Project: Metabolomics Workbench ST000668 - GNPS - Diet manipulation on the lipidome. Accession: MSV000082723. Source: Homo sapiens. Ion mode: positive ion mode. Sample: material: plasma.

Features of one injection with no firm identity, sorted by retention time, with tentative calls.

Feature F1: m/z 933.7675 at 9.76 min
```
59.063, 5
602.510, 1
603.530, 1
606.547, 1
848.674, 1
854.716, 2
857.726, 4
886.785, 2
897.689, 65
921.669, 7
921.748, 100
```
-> Best ion formula, uncertain: C59H101N2O6+. This ion alone may not settle the call. Some main peaks are unassigned, so the spectrum may be mixed.

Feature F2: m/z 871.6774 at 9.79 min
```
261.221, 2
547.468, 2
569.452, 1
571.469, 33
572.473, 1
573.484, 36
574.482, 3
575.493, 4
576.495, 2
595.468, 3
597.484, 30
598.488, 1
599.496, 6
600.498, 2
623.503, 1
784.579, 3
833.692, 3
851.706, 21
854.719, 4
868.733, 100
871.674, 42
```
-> Best ion formula, uncertain: C57H91O6+.

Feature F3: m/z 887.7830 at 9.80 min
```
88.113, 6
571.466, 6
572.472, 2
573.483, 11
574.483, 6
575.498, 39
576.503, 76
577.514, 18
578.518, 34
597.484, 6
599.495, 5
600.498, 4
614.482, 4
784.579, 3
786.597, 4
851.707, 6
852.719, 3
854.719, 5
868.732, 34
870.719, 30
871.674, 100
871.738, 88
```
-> Best ion formula, uncertain: C56H104NO6+. The selected precursor is its M+1 isotope peak.

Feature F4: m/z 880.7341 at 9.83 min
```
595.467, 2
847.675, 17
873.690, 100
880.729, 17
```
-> Best ion formula, uncertain: C56H98NO6+. Some main peaks are unassigned, so the spectrum may be mixed.

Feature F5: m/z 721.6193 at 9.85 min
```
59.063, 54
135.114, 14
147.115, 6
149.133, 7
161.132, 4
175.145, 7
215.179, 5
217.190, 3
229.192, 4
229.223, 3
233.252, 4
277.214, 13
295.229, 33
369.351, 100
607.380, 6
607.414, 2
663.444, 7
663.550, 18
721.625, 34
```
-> Best ion formula, uncertain: C47H81N2O3+. This ion alone may not settle the call. Confidence 0.77.
Fragment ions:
- 721.625 C47H81N2O3+ (precursor)
- 663.550 C43H71N2O3+ loss of C4H10
- 369.351 C27H45+
- 295.229 C21H29N+•
- 215.179 C16H23+
- 175.145 C8H19N2O2+
- 161.132 C12H17+
- 149.133 C11H17+
- 135.114 C5H15N2O2+

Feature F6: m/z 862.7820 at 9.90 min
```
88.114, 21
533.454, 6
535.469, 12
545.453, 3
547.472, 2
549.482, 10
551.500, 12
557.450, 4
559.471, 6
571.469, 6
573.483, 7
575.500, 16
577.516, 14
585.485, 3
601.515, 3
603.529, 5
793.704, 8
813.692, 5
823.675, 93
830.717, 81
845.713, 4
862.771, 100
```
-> Best ion formula, uncertain: C54H104NO6+. Some main peaks are unassigned, so the spectrum may be mixed.

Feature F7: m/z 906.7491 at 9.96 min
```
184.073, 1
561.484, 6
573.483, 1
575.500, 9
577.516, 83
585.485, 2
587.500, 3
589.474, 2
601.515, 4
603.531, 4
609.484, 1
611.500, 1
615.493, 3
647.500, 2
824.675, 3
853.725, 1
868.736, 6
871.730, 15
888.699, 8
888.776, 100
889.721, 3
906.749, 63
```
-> Best ion formula, uncertain: C58H100NO6+.

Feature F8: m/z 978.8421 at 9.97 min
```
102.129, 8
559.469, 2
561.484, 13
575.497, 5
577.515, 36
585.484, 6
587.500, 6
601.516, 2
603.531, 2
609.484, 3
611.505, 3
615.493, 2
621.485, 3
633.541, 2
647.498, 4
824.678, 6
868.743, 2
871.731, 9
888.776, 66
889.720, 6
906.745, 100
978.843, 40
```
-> Best ion formula, uncertain: C63H112NO6+.

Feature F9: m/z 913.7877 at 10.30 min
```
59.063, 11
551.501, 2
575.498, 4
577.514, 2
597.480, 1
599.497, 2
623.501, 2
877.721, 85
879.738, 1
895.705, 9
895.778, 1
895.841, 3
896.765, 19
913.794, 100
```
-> Best ion formula, uncertain: C57H105N2O6+. This ion alone may not settle the call.

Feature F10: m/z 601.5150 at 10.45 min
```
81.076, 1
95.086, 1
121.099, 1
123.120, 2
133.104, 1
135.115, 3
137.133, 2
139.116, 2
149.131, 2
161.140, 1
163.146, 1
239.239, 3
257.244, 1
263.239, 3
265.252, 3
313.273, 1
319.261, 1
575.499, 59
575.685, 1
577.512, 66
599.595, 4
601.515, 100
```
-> Best ion formula, uncertain: C37H70NaO4+.

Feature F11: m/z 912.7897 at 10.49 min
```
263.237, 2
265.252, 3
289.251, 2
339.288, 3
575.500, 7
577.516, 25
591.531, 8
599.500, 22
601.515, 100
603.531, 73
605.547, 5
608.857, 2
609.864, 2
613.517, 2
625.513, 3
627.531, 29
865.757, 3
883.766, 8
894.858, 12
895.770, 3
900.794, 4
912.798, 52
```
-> Best ion formula, uncertain: C58H104NO6+.

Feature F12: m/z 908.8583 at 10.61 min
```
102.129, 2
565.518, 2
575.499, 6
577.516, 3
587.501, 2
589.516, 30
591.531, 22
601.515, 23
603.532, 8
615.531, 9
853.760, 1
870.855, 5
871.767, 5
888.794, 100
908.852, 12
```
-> Best ion formula, uncertain: C57H114NO6+. Some main peaks are unassigned, so the spectrum may be mixed.

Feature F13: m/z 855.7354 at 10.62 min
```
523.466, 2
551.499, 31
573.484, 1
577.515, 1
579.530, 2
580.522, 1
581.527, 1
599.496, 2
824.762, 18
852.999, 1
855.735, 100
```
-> Likely formula C53H100O6 ([M+Na]+, ion C53H100NaO6+). Confidence 0.79.
Fragment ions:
- 855.735 C53H100NaO6+ (precursor)
- 579.530 C35H72NaO4+
- 551.499 C33H68NaO4+

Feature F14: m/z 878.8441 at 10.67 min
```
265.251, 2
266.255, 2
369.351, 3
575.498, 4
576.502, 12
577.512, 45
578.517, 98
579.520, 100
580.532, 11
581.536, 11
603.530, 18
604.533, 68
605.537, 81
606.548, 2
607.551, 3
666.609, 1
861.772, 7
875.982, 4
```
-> Best ion formula, uncertain: C56H112NO5+. A better scan would help confirm this.

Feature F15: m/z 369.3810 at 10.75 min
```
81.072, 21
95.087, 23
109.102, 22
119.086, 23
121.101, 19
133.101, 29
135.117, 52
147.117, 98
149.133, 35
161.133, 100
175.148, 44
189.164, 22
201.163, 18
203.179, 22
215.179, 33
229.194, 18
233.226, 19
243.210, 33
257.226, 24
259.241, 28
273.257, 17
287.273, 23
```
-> By mass alone: 161.133 C12H17+, 149.133 C11H17+, 147.117 C11H15+, 135.117 C10H15+, 133.101 C10H13+, 121.101 C9H13+, 119.086 C9H11+, 109.102 C8H13+. Formula candidates: C23H49N2O+, score 0.11.

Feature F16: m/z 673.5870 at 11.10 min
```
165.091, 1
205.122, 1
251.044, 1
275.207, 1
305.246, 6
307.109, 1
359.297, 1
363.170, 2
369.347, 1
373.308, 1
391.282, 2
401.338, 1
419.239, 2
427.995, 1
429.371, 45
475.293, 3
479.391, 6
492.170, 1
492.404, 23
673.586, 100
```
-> Formula candidates: C42H77N2O4+, score 0.25.

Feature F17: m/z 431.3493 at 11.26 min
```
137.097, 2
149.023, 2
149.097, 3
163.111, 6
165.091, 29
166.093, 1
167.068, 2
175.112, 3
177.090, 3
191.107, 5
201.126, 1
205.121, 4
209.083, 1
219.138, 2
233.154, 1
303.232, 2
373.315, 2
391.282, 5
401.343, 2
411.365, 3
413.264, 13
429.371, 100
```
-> Best ion formula, uncertain: C28H47O3+. A better scan would help confirm this. Some main peaks are unassigned, so the spectrum may be mixed.

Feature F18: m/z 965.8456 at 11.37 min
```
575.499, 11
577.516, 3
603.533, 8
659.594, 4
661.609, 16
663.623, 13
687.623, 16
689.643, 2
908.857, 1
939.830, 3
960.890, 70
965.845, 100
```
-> The ion is C61H114NaO6+. This ion alone may not settle the call.

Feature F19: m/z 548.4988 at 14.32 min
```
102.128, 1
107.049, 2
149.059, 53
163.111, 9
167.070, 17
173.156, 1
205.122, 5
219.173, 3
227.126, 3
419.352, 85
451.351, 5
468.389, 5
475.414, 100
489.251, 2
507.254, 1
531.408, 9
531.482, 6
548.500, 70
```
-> Likely Irganox 1076, CCCCCCCCCCCCCCCCCCOC(=O)CCc1cc(C(C)(C)C)c(O)c(C(C)(C)C)c1 or a close isomer (C35H62O3, [M+NH4]+). Confidence 0.77.
Chance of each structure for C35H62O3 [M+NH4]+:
- Irganox 1076, CCCCCCCCCCCCCCCCCCOC(=O)CCc1cc(C(C)(C)C)c(O)c(C(C)(C)C)c1 (77%)
- octadecyl 3-(2,3-ditert-butyl-4-hydroxyphenyl)propanoate, CCCCCCCCCCCCCCCCCCOC(=O)CCc1ccc(O)c(C(C)(C)C)c1C(C)(C)C (3%)
- other (20%)
Fragment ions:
- 548.500 C35H66NO3+ (precursor)
- 475.414 C31H55O3+ loss of C4H11N
- 419.352 C27H47O3+
- 205.122 C13H17O2+
- 167.070 C9H11O3+
- 163.111 C11H15O+
- 149.059 C9H9O2+

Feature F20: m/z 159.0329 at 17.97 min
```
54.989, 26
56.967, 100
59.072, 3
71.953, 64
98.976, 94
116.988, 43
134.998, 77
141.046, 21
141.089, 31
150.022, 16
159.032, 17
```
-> Reads as inorganic or metal-containing ion. Confidence 0.80.

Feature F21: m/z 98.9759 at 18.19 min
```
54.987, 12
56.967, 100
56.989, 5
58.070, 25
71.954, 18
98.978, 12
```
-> Reads as inorganic or metal-containing ion. Confidence 0.80.

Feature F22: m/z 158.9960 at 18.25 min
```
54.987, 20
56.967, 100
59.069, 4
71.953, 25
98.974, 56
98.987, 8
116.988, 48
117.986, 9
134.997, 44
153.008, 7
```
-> Reads as inorganic or metal-containing ion. Confidence 0.80.
